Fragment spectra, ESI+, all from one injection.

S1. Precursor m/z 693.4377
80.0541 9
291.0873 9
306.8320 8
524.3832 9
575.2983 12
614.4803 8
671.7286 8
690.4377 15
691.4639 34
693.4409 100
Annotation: Tentative composition C30H65N2O15+. This ion alone may not settle the call. Retention time: 355 s.

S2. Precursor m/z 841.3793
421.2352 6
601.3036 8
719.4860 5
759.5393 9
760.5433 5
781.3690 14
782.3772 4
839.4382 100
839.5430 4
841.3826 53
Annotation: Tentative composition C39H62NaO18+. This ion alone may not settle the call. Some main peaks are unassigned, so the spectrum may be mixed. Retention time: 358 s.

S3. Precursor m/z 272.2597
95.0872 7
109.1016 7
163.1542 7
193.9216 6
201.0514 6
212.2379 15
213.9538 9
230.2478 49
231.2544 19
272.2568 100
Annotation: The ion is C16H34NO2+. This scan alone may not settle the call. Retention time: 359 s.

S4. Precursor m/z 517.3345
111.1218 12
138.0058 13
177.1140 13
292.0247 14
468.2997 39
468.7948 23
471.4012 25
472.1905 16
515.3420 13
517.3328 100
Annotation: Unassigned. Retention time: 356 s.

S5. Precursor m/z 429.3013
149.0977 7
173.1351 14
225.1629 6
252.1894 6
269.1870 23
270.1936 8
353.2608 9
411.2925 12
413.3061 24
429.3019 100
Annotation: Tentative composition C27H41O4+. Retention time: 361 s.

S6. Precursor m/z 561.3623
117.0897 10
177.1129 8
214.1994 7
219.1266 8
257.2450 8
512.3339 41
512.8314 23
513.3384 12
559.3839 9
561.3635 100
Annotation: Tentative composition C27H54NaO10+. This ion alone may not settle the call. Retention time: 356 s.

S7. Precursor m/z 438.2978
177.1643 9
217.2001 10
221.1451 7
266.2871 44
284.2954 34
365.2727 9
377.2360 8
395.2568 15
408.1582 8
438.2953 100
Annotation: Tentative composition C21H45NO6P+. Retention time: 358 s.

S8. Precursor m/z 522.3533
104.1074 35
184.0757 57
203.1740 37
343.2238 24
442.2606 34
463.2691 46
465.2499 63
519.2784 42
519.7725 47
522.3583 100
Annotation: By mass alone: 104.1074 C5H14NO+. Retention time: 360 s.

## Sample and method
Source: Homo sapiens
Acquired on: maXis impact HD
Preparation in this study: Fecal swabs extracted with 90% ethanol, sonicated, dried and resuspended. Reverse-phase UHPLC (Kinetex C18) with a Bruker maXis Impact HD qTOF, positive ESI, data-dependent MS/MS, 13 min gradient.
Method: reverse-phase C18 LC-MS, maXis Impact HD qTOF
Extract: 90% ethanol-water
Material: stool (fecal swab)
Dataset: American Gut Phase 1 - Metabolomics
MassIVE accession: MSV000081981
